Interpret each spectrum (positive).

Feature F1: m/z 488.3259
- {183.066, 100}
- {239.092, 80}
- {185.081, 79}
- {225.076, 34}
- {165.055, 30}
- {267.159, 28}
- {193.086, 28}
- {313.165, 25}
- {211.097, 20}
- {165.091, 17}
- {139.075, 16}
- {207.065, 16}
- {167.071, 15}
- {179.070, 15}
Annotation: [M+NH4]+ of C22H46O8S; a weak lead is CCCCCCCCCCCCCCOCCOCCOCCOCCOS(=O)(=O)O or something close to it. Class: Organic sulfuric acids and derivatives. This scan alone may not settle the call. Estimated probability 0.68. Retention 6.2 min.
Peak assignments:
267.159: C15H23O4+
211.097: C11H15O4+
193.086: C11H13O3+
185.081: C9H13O4+
183.066: C9H11O4+
179.070: C10H11O3+
167.071: C9H11O3+
165.091: C10H13O2+
165.055: C9H9O3+
139.075: C8H11O2+
Ranked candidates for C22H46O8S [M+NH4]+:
CCCCCCCCCCCCCCOCCOCCOCCOCCOS(=O)(=O)O 68%
none of these 32%

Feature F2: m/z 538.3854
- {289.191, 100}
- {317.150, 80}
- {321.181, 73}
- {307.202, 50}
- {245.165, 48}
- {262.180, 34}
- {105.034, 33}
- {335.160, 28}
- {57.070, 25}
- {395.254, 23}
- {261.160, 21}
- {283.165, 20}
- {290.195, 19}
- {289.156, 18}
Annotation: Small ions: 57.070 C4H9+. Formula candidates: C29H52N3O6+ (score 0.33, explains 80%). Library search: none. Retention 6.2 min.

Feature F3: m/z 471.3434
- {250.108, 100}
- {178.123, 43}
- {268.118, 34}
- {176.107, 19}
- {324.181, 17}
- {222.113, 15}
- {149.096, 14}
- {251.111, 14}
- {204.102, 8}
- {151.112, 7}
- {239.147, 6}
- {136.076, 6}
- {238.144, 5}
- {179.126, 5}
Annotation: Tentative composition C28H48NaO4+. This scan alone may not settle the call. Much of the strong signal is not assigned to this ion. Retention 6.2 min.

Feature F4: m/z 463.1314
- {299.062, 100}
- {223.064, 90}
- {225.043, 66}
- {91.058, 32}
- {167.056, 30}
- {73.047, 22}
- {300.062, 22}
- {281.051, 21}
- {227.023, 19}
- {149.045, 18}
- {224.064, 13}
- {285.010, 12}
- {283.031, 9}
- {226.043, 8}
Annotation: No formula scored well. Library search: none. Retention 6.2 min.

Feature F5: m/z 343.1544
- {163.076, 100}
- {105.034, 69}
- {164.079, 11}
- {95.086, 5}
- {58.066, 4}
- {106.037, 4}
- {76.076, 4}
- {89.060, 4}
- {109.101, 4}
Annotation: Tentatively Di(propylene glycol) dibenzoate, CC(COCC(C)OC(=O)c1ccccc1)OC(=O)c1ccccc1 (C20H22O5, [M+H]+). Class: Benzene and substituted derivatives. Estimated probability 0.60. Retention 6.2 min.
Peak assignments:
163.076: C10H11O2+
105.034: C7H5O+
95.086: C7H11+
Ranked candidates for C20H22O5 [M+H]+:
Di(propylene glycol) dibenzoate, CC(COCC(C)OC(=O)c1ccccc1)OC(=O)c1ccccc1 60%
2-(2-benzoyloxypropoxy)propyl benzoate, CC(COC(=O)c1ccccc1)OCC(C)OC(=O)c1ccccc1 11%
3-(3-benzoyloxypropoxy)propyl benzoate, O=C(OCCCOCCCOC(=O)c1ccccc1)c1ccccc1 10%
2-(1-benzoyloxypropan-2-yloxy)propyl benzoate, CC(COC(=O)c1ccccc1)OC(C)COC(=O)c1ccccc1 9%
none of these 10%

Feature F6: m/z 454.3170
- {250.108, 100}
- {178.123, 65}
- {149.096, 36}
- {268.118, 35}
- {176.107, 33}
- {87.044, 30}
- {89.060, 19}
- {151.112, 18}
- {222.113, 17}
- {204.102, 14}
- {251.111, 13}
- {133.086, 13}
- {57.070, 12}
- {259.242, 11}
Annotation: Tentative composition C25H44NO6+. Another ion of the same compound would help confirm this. Estimated probability 0.69. Retention 6.3 min.
Peak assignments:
268.118: C13H18NO5+
259.242: C19H31+
222.113: C12H16NO3+
204.102: C12H14NO2+
178.123: C11H16NO+
176.107: C11H14NO+
151.112: C10H15O+
149.096: C10H13O+
87.044: C4H7O2+
57.070: C4H9+

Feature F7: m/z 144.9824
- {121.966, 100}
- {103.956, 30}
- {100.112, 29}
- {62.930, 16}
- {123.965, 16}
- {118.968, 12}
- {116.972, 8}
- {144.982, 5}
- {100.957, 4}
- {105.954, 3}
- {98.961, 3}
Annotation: Reads as inorganic or metal-containing ion. Estimated probability 0.80. Retention 6.3 min.

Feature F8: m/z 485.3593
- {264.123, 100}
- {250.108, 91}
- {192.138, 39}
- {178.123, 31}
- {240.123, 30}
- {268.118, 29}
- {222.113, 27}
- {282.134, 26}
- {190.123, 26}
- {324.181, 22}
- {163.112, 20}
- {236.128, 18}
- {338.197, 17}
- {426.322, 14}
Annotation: Small ions: 163.112 C11H15O+. Formula candidates: C26H49N2O6+ (score 0.27, explains 66%). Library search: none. Retention 6.3 min.

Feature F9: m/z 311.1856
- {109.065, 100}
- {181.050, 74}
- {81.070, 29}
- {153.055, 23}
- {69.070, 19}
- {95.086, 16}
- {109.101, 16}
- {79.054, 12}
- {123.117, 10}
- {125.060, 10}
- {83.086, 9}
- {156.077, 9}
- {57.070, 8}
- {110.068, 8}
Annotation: Ion C17H27O5+, likely [M+H]+ of C17H26O5; structure open. Estimated probability 0.85. Retention 6.3 min.
Peak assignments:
181.050: C9H9O4+
153.055: C8H9O3+
125.060: C7H9O2+
123.117: C9H15+
109.101: C8H13+
109.065: C7H9O+
95.086: C7H11+
83.086: C6H11+
81.070: C6H9+
79.054: C6H7+
69.070: C5H9+
57.070: C4H9+
Ranked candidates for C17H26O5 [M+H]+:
CC(C)COC(=O)C1=C(C(=O)OCC(C)C)C2(C)CCC1O2 10%
dibutyl 3-oxatricyclo[3.2.1.02,4]octane-6,7-dicarboxylate, CCCCOC(=O)C1C2CC(C3OC23)C1C(=O)OCCCC 5%
none of these 85%

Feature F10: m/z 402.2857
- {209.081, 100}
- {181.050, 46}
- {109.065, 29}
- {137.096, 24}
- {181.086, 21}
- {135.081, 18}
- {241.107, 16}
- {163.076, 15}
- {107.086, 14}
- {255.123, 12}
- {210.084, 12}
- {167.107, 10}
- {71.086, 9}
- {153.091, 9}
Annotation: Ion C21H40NO6+, likely [M+NH4]+ of C21H36O6; structure open. This scan alone may not settle the call. Estimated probability 0.91. Retention 6.3 min.
Peak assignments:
209.081: C11H13O4+
181.086: C10H13O3+
181.050: C9H9O4+
167.107: C10H15O2+
163.076: C10H11O2+
153.091: C9H13O2+
137.096: C9H13O+
135.081: C9H11O+
109.065: C7H9O+
107.086: C8H11+
71.086: C5H11+
Ranked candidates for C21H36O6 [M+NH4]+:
tributyl cyclohexane-1,2,4-tricarboxylate, CCCCOC(=O)C1CCC(C(=O)OCCCC)C(C(=O)OCCCC)C1 20%
tributyl cyclohexane-1,2,3-tricarboxylate, CCCCOC(=O)C1CCCC(C(=O)OCCCC)C1C(=O)OCCCC 12%
tributyl cyclohexane-1,3,5-tricarboxylate, CCCCOC(=O)C1CC(C(=O)OCCCC)CC(C(=O)OCCCC)C1 10%
tris(2-methylpropyl) cyclohexane-1,2,3-tricarboxylate, CC(C)COC(=O)C1CCCC(C(=O)OCC(C)C)C1C(=O)OCC(C)C 8%
tris(2-methylpropyl) cyclohexane-1,3,5-tricarboxylate, CC(C)COC(=O)C1CC(C(=O)OCC(C)C)CC(C(=O)OCC(C)C)C1 6%
none of these 44%

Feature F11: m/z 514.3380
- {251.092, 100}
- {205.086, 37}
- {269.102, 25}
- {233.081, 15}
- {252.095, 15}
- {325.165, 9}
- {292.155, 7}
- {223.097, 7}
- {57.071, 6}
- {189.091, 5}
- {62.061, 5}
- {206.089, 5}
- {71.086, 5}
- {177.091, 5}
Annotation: Tentative composition C27H48NO8+. The call may need more than this one scan. Estimated probability 0.57. Retention 6.3 min.
Peak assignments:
325.165: C17H25O6+
269.102: C13H17O6+
251.092: C13H15O5+
233.081: C13H13O4+
223.097: C12H15O4+
205.086: C12H13O3+
189.091: C12H13O2+
177.091: C11H13O2+
71.086: C5H11+
57.071: C4H9+

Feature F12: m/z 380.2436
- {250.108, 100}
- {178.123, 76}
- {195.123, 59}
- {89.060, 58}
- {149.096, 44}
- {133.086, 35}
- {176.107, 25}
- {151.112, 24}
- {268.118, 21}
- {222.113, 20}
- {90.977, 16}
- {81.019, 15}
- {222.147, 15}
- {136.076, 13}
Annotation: Ion C21H34NO5+, likely [M+H]+ of C21H33NO5; structure open. Estimated probability 0.82. Retention 6.4 min.
Peak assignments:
268.118: C13H18NO5+
250.108: C13H16NO4+
222.113: C12H16NO3+
195.123: C8H19O5+
178.123: C11H16NO+
176.107: C11H14NO+
151.112: C10H15O+
149.096: C10H13O+
136.076: C8H10NO+
81.019: CH5O4+

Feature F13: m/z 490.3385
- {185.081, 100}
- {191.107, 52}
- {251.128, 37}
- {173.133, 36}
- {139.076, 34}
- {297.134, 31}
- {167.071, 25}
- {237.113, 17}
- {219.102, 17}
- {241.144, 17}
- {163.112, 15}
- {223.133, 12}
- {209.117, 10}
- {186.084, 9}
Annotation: Ion C25H48NO8+, likely [M+NH4]+ of C25H44O8; structure open. Estimated probability 0.77. Retention 6.4 min.
Peak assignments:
251.128: C14H19O4+
241.144: C13H21O4+
237.113: C13H17O4+
223.133: C13H19O3+
219.102: C13H15O3+
209.117: C12H17O3+
191.107: C12H15O2+
185.081: C9H13O4+
173.133: C13H17+
167.071: C9H11O3+
163.112: C11H15O+
139.076: C8H11O2+

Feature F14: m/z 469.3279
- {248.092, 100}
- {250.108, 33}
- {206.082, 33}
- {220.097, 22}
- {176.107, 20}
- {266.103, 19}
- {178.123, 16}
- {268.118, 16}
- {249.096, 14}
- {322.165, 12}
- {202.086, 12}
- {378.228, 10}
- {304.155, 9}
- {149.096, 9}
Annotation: Tentative composition C28H46NaO4+. This scan alone may not settle the call. Much of the strong signal is not assigned to this ion. Retention 6.4 min.

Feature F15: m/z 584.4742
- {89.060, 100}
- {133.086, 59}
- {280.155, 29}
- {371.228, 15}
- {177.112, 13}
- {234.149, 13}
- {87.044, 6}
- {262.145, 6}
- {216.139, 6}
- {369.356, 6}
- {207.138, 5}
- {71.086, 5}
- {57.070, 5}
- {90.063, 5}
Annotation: [M+NH4]+ of C30H62O9; a weak lead is CCCCCCCCCCCCCCOCCOCCOCCOCCOCCOCCOCCOCCO or something close to it. Class: Organooxygen compounds. Estimated probability 0.51. Retention 6.4 min.
Peak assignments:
371.228: C16H35O9+
234.149: C14H20NO2+
216.139: C14H18NO+
207.138: C13H19O2+
177.112: C8H17O4+
133.086: C6H13O3+
89.060: C4H9O2+
87.044: C4H7O2+
71.086: C5H11+
57.070: C4H9+
Ranked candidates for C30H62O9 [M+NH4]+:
CCCCCCCCCCCCCCOCCOCCOCCOCCOCCOCCOCCOCCO 35%
CCCCCCCCCCCCC(C)OCCOCCOCCOCCOCCOCCOCCOCCO (in silico) 3%
none of these 62%

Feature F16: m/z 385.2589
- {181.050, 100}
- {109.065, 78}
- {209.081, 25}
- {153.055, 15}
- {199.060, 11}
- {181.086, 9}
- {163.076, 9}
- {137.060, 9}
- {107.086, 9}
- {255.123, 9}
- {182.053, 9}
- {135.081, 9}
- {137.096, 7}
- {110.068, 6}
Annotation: Ion C21H37O6+, likely [M+H]+ of C21H36O6; structure open. Estimated probability 0.78. Retention 6.4 min.
Peak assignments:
255.123: C13H19O5+
209.081: C11H13O4+
199.060: C9H11O5+
181.086: C10H13O3+
181.050: C9H9O4+
163.076: C10H11O2+
153.055: C8H9O3+
137.096: C9H13O+
137.060: C8H9O2+
135.081: C9H11O+
109.065: C7H9O+
107.086: C8H11+
Ranked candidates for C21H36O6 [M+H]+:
tributyl cyclohexane-1,2,3-tricarboxylate, CCCCOC(=O)C1CCCC(C(=O)OCCCC)C1C(=O)OCCCC 5%
tributyl cyclohexane-1,2,4-tricarboxylate, CCCCOC(=O)C1CCC(C(=O)OCCCC)C(C(=O)OCCCC)C1 4%
tributyl cyclohexane-1,3,5-tricarboxylate, CCCCOC(=O)C1CC(C(=O)OCCCC)CC(C(=O)OCCCC)C1 3%
none of these 88%

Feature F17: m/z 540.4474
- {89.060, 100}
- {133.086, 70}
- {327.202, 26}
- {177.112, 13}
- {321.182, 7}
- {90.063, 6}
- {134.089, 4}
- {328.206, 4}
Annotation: [M+NH4]+ of C28H58O8; a weak lead is CCCCCCCCCCCCCCOCCOCCOCCOCCOCCOCCOCCO or something close to it. Class: Organooxygen compounds. Estimated probability 0.59. Retention 6.4 min.
Peak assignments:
327.202: C14H31O8+
Ranked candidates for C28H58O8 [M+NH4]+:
CCCCCCCCCCCCCCOCCOCCOCCOCCOCCOCCOCCO 59%
none of these 41%

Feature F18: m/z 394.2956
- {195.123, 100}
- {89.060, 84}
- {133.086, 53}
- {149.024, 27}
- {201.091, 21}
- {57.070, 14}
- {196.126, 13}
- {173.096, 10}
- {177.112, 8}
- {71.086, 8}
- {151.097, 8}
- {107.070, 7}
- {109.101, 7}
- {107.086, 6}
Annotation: Small ions: 151.097 C6H15O4+, 133.086 C6H13O3+, 109.101 C8H13+, 107.086 C8H11+, 107.070 C4H11O3+, 89.060 C4H9O2+, 71.086 C5H11+. Commonly read as 133.086 (polyethylene glycol unit), 89.060 (polyethylene glycol unit), though other structures fit. No formula scored well. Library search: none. Retention 6.4 min.

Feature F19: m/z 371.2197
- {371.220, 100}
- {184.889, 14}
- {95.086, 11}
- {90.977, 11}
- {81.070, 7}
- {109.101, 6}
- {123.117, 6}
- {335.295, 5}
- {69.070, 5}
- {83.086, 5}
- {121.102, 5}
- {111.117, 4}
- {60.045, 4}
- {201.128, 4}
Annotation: Ion C21H32NaO4+, likely [M+Na]+ of C21H32O4; structure open. Another ion of the same compound would help confirm this. Estimated probability 0.82. Retention 6.4 min.
Peak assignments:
371.220: C21H32NaO4+ precursor
201.128: C14H17O+
123.117: C9H15+
121.102: C9H13+
111.117: C8H15+
109.101: C8H13+
95.086: C7H11+
83.086: C6H11+
81.070: C6H9+
69.070: C5H9+

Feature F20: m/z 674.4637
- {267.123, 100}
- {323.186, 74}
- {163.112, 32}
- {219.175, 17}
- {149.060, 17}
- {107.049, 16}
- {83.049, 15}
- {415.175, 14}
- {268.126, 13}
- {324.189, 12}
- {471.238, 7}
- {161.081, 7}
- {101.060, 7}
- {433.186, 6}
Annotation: Likely CC(C)(C)c1cc(CCC(=O)OCC(CO)(CO)COC(=O)CCc2cc(C(C)(C)C)c(O)c(C(C)(C)C)c2)cc(C(C)(C)C)c1O (C39H60O8, [M+NH4]+). Class: Benzene and substituted derivatives. Estimated probability 0.76. Retention 6.4 min.
Peak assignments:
433.186: C23H29O8+
323.186: C18H27O5+
267.123: C14H19O5+
219.175: C15H23O+
163.112: C11H15O+
161.081: C7H13O4+
149.060: C9H9O2+
107.049: C7H7O+ hydroxybenzyl
101.060: C5H9O2+
83.049: C5H7O+
Ranked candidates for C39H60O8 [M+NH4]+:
CC(C)(C)c1cc(CCC(=O)OCC(CO)(CO)COC(=O)CCc2cc(C(C)(C)C)c(O)c(C(C)(C)C)c2)cc(C(C)(C)C)c1O 76%
none of these 24%

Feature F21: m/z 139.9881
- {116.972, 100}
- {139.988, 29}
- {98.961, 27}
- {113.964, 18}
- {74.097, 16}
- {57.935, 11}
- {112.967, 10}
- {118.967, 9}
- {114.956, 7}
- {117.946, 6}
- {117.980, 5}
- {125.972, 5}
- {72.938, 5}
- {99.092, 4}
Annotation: Reads as inorganic or metal-containing ion. Estimated probability 0.80. Retention 6.4 min.

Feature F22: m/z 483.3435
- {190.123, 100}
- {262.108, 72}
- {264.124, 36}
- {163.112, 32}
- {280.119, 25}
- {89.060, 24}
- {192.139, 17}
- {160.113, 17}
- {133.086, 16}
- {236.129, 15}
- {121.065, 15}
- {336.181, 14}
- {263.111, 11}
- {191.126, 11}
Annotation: Small ions: 163.112 C11H15O+, 160.113 C11H14N+, 133.086 C6H13O3+, 121.065 C8H9O+, 89.060 C4H9O2+. Commonly read as 133.086 (polyethylene glycol unit), 89.060 (polyethylene glycol unit), though other structures fit. Formula candidates: C26H47N2O6+ (score 0.45, explains 79%). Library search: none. Retention 6.4 min.

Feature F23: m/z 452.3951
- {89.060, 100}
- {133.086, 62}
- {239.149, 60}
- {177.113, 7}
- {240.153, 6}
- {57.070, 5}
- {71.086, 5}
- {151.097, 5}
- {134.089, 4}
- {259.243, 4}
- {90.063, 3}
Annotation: [M+NH4]+ of C24H50O6; probably CCCCCCCCCCCCCCOCCOCCOCCOCCOCCO or a near isomer. Class: Organooxygen compounds. Estimated probability 0.74. Retention 6.4 min.
Peak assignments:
239.149: C10H23O6+
151.097: C6H15O4+
71.086: C5H11+
57.070: C4H9+
Ranked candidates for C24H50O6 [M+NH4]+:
CCCCCCCCCCCCCCOCCOCCOCCOCCOCCO 74%
none of these 26%

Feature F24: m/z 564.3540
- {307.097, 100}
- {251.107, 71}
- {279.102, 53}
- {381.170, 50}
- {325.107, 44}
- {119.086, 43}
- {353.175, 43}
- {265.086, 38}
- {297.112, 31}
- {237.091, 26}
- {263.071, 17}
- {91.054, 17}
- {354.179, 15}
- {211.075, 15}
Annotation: Small ions: 119.086 C9H11+, 91.054 C7H7+. Commonly read as 91.054 (benzyl or tropylium), though other structures fit. No formula scored well. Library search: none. Retention 6.5 min.

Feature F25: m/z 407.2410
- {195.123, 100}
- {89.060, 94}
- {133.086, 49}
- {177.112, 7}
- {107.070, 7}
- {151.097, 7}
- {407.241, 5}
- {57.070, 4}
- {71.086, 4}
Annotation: Tentative composition C21H36NaO6+. Another ion of the same compound would help confirm this. Estimated probability 0.63. Retention 6.5 min.
Peak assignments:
407.241: C21H36NaO6+ precursor
195.123: C8H19O5+
151.097: C6H15O4+
107.070: C4H11O3+
57.070: C4H9+

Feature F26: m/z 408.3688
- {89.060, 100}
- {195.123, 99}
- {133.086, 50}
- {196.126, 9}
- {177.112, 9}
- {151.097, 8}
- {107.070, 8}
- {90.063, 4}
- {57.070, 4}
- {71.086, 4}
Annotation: [M+NH4]+ of C22H46O5; a weak lead is 2-[2-[2-(2-tetradecoxyethoxy)ethoxy]ethoxy]ethanol, CCCCCCCCCCCCCCOCCOCCOCCOCCO or something close to it. Class: Organooxygen compounds. Estimated probability 0.64. Retention 6.5 min.
Peak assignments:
195.123: C8H19O5+
151.097: C6H15O4+
107.070: C4H11O3+
Ranked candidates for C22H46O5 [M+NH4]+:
2-[2-[2-(2-tetradecoxyethoxy)ethoxy]ethoxy]ethanol, CCCCCCCCCCCCCCOCCOCCOCCOCCO 64%
none of these 36%

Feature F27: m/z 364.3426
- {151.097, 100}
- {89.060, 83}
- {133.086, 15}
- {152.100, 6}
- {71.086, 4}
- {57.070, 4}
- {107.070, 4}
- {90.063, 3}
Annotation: [M+NH4]+ of C20H42O4; a weak lead is 2-[2-(2-tetradecoxyethoxy)ethoxy]ethanol, CCCCCCCCCCCCCCOCCOCCOCCO or something close to it. Class: Organooxygen compounds. Estimated probability 0.59. Retention 6.5 min.
Peak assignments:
151.097: C6H15O4+
71.086: C5H11+
Ranked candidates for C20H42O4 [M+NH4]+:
2-[2-(2-tetradecoxyethoxy)ethoxy]ethanol, CCCCCCCCCCCCCCOCCOCCOCCO 59%
none of these 41%

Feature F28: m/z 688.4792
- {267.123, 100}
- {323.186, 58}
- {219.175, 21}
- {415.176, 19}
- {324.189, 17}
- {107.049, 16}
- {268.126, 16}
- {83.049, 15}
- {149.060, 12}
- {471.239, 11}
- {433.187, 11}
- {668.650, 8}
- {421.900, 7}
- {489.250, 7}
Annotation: Tentative composition C40H66NO8+. Estimated probability 0.73. Retention 6.5 min.
Peak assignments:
489.250: C27H37O8+
433.187: C23H29O8+
323.186: C18H27O5+
267.123: C14H19O5+
219.175: C15H23O+
149.060: C9H9O2+
107.049: C7H7O+
83.049: C5H7O+

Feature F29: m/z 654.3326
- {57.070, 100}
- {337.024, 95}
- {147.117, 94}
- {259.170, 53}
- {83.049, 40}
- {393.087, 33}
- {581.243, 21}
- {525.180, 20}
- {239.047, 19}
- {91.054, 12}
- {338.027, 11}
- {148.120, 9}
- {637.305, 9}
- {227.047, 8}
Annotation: Ion C33H54NO8P2+, likely [M+NH4]+ of C33H50O8P2; structure open. Estimated probability 0.75. Retention 6.5 min.
Peak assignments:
637.305: C33H51O8P2+ loss of NH3
581.243: C29H43O8P2+ loss of C4H11N
525.180: C25H35O8P2+
393.087: C15H23O8P2+
337.024: C11H15O8P2+
259.170: C17H23O2+
239.047: C11H12O4P+
227.047: C10H12O4P+
147.117: C11H15+
91.054: C7H7+
83.049: C5H7O+
57.070: C4H9+
Ranked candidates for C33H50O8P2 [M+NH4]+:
CC(C)(C)c1ccc(OP2(=O)OCC3(CO2)COP(=O)(Oc2ccc(C(C)(C)C)cc2C(C)(C)C)OC3)c(C(C)(C)C)c1 39%
none of these 61%

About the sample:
Sample origin: Mus musculus
Instrument: Q Exactive
Method: C18 positive mode DDA Q Exactive
Title: Maternal Infant Mouse Antibiotics
